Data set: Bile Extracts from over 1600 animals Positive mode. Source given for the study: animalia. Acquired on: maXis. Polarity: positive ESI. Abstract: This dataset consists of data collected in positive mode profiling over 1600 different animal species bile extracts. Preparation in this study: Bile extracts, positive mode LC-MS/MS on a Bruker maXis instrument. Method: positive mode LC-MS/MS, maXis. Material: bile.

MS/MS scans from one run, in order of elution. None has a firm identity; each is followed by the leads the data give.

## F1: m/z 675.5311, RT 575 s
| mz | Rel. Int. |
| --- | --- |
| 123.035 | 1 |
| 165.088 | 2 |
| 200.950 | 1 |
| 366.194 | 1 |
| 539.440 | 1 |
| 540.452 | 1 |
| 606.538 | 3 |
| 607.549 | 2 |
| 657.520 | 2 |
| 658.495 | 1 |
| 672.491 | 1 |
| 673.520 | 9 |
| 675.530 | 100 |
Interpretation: Reads as inorganic or metal-containing ion.

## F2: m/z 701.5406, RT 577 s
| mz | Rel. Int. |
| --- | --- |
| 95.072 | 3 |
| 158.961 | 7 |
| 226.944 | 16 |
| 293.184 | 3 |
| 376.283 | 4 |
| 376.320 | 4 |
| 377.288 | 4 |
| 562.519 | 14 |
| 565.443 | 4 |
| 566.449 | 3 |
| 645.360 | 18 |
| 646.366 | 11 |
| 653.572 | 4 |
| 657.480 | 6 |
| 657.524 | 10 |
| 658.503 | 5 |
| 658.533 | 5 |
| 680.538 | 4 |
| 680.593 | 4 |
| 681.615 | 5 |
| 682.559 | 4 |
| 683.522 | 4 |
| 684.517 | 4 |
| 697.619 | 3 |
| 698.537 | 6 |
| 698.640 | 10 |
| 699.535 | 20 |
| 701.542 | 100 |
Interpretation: Losses from the precursor: H2O to 683.522, HNCO to 658.533.

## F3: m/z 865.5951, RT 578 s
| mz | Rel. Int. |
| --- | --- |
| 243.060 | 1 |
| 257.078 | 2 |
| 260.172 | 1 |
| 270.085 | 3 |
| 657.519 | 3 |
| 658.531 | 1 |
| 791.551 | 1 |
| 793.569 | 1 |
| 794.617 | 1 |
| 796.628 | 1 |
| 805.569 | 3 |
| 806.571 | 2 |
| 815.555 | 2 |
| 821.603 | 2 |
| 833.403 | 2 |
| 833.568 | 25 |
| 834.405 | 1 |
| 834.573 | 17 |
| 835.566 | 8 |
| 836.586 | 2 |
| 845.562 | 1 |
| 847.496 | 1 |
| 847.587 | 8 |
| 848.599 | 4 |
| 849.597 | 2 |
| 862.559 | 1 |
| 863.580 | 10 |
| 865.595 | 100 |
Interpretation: Losses from the precursor: CH4O to 833.568, C2H4O2 to 805.569.

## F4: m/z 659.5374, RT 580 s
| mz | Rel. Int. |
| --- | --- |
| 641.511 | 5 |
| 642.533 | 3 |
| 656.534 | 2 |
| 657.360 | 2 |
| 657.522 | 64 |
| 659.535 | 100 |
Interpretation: Ion formula probably C40H76KO4+. Another ion of the same compound would help confirm this.

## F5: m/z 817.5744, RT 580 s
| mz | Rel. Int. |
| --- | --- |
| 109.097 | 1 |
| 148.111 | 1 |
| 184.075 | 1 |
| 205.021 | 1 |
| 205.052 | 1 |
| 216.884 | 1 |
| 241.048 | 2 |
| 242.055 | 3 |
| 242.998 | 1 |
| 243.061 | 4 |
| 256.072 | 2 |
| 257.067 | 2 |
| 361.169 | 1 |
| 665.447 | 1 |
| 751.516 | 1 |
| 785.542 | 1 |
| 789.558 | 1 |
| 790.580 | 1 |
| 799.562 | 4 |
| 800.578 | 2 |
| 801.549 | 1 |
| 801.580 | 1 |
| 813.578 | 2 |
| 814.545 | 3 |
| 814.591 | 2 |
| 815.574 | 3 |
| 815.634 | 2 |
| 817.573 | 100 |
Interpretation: Losses from the precursor: H2O to 799.562, CH4O to 785.542. Fragments with one fitting formula: 148.111 C10H14N+.

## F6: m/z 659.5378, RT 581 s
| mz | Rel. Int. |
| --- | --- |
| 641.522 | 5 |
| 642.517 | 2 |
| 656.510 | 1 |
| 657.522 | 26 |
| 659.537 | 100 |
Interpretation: Losses from the precursor: H2O to 641.522. Ion formula probably C40H76KO4+. Another ion of the same compound would help confirm this.

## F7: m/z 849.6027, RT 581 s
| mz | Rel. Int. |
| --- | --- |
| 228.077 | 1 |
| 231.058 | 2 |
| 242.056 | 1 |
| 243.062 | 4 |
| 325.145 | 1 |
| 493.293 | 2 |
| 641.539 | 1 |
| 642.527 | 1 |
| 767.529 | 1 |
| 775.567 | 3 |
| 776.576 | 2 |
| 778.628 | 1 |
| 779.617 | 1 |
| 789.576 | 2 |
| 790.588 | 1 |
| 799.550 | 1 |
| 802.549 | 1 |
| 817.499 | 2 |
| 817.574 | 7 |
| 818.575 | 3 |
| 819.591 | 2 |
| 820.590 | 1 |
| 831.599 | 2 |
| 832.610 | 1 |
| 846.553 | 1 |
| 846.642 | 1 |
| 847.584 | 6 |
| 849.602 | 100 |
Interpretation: Losses from the precursor: CH2O to 819.591, CH4O to 817.574, C2H4O2 to 789.576.

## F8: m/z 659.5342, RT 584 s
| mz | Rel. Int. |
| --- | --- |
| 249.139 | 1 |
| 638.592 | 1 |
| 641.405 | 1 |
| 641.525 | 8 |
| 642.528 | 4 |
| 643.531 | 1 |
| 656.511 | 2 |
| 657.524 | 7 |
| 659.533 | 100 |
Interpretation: Reads as inorganic or metal-containing ion.

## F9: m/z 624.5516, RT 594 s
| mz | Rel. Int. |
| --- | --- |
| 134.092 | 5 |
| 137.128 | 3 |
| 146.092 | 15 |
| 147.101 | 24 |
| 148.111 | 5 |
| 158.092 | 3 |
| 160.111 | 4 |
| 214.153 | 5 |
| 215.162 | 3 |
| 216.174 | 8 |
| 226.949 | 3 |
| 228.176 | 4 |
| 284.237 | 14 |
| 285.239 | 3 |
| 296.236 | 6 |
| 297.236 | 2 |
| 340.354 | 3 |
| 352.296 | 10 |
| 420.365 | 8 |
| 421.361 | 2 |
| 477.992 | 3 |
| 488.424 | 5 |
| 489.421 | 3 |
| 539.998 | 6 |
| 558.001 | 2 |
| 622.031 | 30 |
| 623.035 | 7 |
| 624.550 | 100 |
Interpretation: Fragments with one fitting formula: 160.111 C11H14N+, 148.111 C10H14N+.

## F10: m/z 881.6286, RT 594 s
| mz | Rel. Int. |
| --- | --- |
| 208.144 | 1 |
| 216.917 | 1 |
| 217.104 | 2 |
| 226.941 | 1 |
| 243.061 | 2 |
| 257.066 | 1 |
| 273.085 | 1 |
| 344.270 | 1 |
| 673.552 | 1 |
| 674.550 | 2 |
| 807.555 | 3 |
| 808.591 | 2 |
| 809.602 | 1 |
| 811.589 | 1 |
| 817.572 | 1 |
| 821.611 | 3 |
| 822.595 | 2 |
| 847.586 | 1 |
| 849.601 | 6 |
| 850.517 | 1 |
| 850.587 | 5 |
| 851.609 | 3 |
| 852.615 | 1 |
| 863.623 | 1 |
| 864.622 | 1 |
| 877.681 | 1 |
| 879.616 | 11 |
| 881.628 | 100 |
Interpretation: Losses from the precursor: CH2O to 851.609, CH4O to 849.601.

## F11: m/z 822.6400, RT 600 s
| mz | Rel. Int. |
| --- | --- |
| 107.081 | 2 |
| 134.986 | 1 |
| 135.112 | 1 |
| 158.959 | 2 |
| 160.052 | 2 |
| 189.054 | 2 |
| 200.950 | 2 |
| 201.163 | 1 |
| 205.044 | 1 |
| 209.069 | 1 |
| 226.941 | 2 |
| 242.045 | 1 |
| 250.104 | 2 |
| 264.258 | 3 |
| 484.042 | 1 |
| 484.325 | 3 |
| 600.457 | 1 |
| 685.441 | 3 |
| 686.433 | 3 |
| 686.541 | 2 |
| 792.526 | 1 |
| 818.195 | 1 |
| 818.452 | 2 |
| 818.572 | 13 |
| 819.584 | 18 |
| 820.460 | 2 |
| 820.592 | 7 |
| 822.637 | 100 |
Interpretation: Ion formula probably C46H89NNaO9+. This scan alone may not settle the call.

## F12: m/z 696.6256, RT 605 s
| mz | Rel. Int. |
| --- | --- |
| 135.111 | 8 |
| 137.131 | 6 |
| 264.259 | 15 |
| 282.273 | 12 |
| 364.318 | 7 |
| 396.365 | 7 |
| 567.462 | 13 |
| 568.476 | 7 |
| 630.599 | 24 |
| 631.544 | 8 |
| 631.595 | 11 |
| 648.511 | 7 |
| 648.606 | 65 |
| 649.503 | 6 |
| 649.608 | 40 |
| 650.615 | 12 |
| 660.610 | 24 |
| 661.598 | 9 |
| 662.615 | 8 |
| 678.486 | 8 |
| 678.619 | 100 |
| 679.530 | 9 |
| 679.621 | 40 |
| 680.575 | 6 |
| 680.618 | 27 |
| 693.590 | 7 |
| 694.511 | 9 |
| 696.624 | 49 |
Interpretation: Losses from the precursor: CH2O2 to 650.615. Ion formula probably C46H82NO3+.

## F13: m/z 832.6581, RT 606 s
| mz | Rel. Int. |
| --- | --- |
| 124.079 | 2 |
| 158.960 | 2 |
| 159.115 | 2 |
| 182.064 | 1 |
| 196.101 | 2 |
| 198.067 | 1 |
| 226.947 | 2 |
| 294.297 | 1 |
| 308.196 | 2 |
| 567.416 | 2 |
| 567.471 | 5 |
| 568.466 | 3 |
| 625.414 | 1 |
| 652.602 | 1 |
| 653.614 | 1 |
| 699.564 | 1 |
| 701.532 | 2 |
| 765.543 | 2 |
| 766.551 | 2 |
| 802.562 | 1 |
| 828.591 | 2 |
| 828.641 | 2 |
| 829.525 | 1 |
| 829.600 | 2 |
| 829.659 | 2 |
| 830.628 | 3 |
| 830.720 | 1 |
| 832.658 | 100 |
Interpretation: Ion formula probably C48H91NNaO8+. Another ion of the same compound would help confirm this.

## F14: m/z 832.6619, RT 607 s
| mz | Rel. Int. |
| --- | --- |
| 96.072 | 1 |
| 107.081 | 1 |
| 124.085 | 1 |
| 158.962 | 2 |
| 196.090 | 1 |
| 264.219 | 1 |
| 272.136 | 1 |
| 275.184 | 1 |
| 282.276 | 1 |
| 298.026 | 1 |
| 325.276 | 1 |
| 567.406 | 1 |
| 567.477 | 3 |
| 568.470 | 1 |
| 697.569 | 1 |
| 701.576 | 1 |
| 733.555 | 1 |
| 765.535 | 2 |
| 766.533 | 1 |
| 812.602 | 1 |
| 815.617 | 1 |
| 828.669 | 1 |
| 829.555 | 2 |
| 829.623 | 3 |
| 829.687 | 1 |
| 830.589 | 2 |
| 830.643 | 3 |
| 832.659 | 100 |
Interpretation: The ion is C48H91NNaO8+. Another ion of the same compound would help confirm this.

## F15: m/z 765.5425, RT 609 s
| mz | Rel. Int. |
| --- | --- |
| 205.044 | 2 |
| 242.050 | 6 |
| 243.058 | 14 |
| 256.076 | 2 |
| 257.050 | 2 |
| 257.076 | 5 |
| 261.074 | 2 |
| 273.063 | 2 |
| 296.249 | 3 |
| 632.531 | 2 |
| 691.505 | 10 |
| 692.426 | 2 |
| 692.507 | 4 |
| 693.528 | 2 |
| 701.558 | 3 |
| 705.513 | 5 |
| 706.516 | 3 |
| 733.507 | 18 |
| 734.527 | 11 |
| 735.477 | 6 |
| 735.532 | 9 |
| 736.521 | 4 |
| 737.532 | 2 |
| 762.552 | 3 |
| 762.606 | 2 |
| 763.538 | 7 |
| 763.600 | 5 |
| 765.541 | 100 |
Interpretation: Losses from the precursor: CH4O to 733.507, C2H4O2 to 705.513. Ion formula probably C42H79NaO8P+. Another ion of the same compound would help confirm this.

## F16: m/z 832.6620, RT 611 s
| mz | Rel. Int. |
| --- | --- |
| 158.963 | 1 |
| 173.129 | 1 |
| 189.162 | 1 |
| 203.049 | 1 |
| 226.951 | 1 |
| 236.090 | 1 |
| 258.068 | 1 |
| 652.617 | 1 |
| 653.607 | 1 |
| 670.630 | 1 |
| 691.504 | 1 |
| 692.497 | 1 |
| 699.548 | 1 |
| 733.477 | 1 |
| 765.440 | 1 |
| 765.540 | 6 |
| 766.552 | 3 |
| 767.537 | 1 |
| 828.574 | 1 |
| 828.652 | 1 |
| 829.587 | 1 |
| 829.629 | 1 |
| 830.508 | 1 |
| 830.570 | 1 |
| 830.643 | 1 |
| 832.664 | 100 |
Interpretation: Ion formula probably C48H91NNaO8+. Another ion of the same compound would help confirm this.

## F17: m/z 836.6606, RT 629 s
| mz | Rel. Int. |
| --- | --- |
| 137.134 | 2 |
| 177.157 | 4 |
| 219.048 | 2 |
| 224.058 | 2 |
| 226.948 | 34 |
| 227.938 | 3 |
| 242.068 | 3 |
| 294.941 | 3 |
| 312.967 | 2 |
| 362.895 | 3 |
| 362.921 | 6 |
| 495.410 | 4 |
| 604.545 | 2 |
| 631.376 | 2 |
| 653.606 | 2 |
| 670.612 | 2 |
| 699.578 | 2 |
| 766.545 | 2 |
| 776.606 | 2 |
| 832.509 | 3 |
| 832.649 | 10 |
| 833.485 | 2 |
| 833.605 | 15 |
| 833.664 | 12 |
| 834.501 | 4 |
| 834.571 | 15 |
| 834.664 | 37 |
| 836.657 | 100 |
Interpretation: The ion is C47H91NNaO9+. Another ion of the same compound would help confirm this.

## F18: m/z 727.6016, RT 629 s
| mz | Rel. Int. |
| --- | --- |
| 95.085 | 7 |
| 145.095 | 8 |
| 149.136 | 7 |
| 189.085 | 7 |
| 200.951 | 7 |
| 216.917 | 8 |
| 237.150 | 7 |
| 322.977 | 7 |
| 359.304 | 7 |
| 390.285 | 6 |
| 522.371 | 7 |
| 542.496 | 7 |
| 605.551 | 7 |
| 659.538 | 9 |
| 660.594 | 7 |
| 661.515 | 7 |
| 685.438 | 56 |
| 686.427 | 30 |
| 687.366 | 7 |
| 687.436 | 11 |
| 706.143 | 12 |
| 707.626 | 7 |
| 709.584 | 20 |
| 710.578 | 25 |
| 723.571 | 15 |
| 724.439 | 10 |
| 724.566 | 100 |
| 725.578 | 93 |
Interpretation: Losses from the precursor: H2O to 709.584. Fragments with one fitting formula: 145.095 C6H13N2O2+, 95.085 C7H11+.

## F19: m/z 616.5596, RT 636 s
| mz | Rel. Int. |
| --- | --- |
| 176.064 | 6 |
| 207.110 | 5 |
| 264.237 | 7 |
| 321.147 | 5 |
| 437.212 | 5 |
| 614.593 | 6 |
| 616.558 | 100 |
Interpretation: Ion formula probably C40H74NO3+. This scan alone may not settle the call.
